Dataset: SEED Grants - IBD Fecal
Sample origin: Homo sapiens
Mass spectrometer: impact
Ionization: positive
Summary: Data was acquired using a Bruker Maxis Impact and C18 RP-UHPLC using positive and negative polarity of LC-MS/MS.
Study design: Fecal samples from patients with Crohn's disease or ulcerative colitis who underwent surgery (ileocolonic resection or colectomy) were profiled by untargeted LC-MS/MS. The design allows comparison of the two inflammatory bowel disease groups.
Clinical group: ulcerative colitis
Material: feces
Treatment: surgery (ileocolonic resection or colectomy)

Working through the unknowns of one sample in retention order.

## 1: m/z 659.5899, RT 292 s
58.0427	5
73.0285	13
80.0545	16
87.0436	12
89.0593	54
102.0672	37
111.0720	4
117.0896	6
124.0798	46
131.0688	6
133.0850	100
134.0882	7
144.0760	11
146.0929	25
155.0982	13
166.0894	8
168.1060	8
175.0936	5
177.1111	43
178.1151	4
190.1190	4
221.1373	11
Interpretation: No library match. No formula scored well. Fragments with one fitting formula: 89.0593 C4H9O2+, 87.0436 C4H7O2+, 73.0285 C3H5O2+.

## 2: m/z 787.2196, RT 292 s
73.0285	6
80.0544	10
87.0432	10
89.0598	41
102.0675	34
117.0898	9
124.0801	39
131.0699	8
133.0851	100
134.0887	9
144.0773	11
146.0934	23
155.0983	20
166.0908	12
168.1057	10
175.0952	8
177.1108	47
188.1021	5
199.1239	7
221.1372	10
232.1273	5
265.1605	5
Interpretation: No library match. No formula scored well. Fragments with one fitting formula: 89.0598 C4H9O2+, 87.0432 C4H7O2+, 73.0285 C3H5O2+.

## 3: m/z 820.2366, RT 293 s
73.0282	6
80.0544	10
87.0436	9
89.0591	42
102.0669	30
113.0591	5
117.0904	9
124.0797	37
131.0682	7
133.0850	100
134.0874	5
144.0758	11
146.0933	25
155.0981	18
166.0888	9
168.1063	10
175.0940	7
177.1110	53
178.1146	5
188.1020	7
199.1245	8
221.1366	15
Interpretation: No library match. No formula scored well. Fragments with one fitting formula: 89.0591 C4H9O2+, 87.0436 C4H7O2+, 73.0282 C3H5O2+.

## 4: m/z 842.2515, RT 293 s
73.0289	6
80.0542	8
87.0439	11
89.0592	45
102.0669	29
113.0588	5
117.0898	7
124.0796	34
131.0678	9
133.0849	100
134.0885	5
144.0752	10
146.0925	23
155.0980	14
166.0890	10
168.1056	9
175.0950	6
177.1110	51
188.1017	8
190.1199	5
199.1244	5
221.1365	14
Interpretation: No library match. No formula scored well. Fragments with one fitting formula: 144.0752 C5H10N3O2+, 89.0592 C4H9O2+, 87.0439 C4H7O2+, 73.0289 C3H5O2+.

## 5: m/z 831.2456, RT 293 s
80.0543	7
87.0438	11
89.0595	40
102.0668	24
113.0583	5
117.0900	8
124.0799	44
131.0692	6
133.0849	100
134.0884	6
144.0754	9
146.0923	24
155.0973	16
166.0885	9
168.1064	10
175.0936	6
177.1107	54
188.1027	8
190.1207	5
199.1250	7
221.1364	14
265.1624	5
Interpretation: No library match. No formula scored well. Fragments with one fitting formula: 144.0754 C5H10N3O2+, 89.0595 C4H9O2+, 87.0438 C4H7O2+.

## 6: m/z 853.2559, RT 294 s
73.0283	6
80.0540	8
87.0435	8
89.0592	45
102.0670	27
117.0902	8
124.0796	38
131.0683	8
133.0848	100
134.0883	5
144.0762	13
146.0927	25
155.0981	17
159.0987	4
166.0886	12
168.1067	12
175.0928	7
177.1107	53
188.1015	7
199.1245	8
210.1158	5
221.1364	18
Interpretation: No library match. No formula scored well. Fragments with one fitting formula: 89.0592 C4H9O2+, 87.0435 C4H7O2+, 73.0283 C3H5O2+.

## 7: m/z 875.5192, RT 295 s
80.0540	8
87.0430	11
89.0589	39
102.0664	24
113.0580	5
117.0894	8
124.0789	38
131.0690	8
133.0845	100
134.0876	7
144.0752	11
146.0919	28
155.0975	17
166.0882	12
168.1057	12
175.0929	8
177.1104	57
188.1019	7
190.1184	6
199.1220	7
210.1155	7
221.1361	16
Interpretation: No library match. No formula scored well. Fragments with one fitting formula: 144.0752 C5H10N3O2+, 89.0589 C4H9O2+, 87.0430 C4H7O2+.

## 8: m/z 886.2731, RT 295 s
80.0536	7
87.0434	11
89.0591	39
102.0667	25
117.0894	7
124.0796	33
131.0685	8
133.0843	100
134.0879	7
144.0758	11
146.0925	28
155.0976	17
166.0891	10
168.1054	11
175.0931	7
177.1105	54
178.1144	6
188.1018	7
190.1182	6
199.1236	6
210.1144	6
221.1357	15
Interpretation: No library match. No formula scored well. Fragments with one fitting formula: 89.0591 C4H9O2+, 87.0434 C4H7O2+.

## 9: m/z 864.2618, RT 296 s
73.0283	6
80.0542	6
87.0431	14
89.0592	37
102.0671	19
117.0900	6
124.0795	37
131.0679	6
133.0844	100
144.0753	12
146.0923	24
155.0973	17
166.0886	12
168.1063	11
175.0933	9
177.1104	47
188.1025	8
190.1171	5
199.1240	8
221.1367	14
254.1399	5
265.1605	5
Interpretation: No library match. No formula scored well. Fragments with one fitting formula: 144.0753 C5H10N3O2+, 89.0592 C4H9O2+, 87.0431 C4H7O2+, 73.0283 C3H5O2+.

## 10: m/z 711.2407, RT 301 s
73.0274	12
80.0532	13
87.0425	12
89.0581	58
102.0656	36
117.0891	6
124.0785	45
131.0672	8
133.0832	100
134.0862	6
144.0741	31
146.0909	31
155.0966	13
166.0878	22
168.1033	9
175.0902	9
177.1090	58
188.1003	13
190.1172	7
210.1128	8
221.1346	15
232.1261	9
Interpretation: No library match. No formula scored well. Fragments with one fitting formula: 146.0909 C5H12N3O2+, 87.0425 C4H7O2+, 73.0274 C3H5O2+.

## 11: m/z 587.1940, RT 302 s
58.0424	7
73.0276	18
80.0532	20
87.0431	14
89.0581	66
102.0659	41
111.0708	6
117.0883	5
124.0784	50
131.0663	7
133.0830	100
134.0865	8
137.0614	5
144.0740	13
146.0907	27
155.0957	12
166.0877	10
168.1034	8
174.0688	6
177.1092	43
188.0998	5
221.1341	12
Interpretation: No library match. No formula scored well. Fragments with one fitting formula: 146.0907 C5H12N3O2+, 87.0431 C4H7O2+, 73.0276 C3H5O2+.

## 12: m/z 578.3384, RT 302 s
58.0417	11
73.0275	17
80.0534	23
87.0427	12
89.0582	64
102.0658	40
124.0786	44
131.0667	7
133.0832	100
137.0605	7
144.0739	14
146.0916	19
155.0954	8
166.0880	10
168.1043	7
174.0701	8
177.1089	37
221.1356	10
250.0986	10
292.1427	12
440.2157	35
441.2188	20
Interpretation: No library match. No formula scored well. Fragments with one fitting formula: 89.0582 C4H9O2+, 87.0427 C4H7O2+, 73.0275 C3H5O2+.

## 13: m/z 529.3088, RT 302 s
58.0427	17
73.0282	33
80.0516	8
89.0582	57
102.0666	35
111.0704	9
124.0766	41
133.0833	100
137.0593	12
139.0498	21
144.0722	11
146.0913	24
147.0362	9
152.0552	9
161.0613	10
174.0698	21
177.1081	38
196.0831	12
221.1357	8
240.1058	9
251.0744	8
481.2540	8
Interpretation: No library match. No formula scored well. Fragments with one fitting formula: 146.0913 C5H12N3O2+, 124.0766 C7H10NO+, 89.0582 C4H9O2+, 73.0282 C3H5O2+.

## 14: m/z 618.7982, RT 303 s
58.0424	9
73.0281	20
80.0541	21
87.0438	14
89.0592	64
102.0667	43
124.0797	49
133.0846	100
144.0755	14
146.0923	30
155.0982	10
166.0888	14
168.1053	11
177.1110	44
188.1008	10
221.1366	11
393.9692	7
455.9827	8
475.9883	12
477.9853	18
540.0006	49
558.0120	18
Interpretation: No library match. No formula scored well. Fragments with one fitting formula: 144.0755 C5H10N3O2+, 89.0592 C4H9O2+, 87.0438 C4H7O2+, 73.0281 C3H5O2+.

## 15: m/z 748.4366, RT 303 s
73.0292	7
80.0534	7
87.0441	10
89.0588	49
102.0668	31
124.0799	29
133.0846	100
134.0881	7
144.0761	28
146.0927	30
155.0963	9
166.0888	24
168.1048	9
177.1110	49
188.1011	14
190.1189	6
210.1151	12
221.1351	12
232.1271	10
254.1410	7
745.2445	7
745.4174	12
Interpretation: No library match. No formula scored well. Fragments with one fitting formula: 89.0588 C4H9O2+, 87.0441 C4H7O2+, 73.0292 C3H5O2+.

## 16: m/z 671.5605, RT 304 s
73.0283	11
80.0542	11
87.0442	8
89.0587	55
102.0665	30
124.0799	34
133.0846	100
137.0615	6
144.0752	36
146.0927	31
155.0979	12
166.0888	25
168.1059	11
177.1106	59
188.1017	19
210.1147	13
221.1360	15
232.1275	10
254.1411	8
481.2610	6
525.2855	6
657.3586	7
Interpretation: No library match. No formula scored well. Fragments with one fitting formula: 144.0752 C5H10N3O2+, 89.0587 C4H9O2+, 87.0442 C4H7O2+, 73.0283 C3H5O2+.

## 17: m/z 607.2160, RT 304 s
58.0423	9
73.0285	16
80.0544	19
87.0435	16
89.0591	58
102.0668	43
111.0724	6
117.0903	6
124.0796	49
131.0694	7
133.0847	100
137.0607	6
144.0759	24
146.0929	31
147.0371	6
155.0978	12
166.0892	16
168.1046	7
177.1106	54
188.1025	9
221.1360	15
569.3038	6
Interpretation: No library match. No formula scored well. Fragments with one fitting formula: 137.0607 C8H9O2+, 89.0591 C4H9O2+, 87.0435 C4H7O2+, 73.0285 C3H5O2+.

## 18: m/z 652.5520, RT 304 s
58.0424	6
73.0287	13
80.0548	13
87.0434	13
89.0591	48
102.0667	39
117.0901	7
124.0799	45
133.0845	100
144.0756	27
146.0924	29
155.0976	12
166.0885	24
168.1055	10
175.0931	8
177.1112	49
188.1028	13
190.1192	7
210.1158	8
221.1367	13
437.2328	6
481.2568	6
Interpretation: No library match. No formula scored well. Fragments with one fitting formula: 144.0756 C5H10N3O2+, 89.0591 C4H9O2+, 87.0434 C4H7O2+, 73.0287 C3H5O2+.

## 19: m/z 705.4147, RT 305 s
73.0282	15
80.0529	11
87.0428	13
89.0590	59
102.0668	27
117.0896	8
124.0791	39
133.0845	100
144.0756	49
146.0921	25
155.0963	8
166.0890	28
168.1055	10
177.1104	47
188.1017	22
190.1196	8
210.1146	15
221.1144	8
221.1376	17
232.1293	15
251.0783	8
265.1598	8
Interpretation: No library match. No formula scored well. Fragments with one fitting formula: 144.0756 C5H10N3O2+, 89.0590 C4H9O2+, 87.0428 C4H7O2+, 73.0282 C3H5O2+.

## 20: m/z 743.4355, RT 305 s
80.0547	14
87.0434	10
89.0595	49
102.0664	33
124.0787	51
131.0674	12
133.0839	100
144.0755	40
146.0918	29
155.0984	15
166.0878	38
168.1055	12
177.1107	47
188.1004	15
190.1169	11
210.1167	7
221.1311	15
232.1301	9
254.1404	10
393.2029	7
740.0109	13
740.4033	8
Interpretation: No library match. No formula scored well. Fragments with one fitting formula: 144.0755 C5H10N3O2+, 89.0595 C4H9O2+, 87.0434 C4H7O2+.

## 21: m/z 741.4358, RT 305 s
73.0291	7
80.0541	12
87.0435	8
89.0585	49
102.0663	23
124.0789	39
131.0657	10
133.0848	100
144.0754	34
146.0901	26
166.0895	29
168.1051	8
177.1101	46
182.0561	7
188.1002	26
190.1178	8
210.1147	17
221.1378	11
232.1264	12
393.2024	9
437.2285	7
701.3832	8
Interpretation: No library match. No formula scored well. Fragments with one fitting formula: 144.0754 C5H10N3O2+, 89.0585 C4H9O2+, 87.0435 C4H7O2+, 73.0291 C3H5O2+.

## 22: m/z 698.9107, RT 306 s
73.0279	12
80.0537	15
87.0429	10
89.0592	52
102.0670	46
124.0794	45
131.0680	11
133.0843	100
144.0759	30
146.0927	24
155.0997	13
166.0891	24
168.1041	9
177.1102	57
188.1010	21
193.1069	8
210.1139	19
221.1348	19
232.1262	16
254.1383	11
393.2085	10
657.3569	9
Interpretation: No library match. No formula scored well. Fragments with one fitting formula: 89.0592 C4H9O2+, 87.0429 C4H7O2+, 73.0279 C3H5O2+.
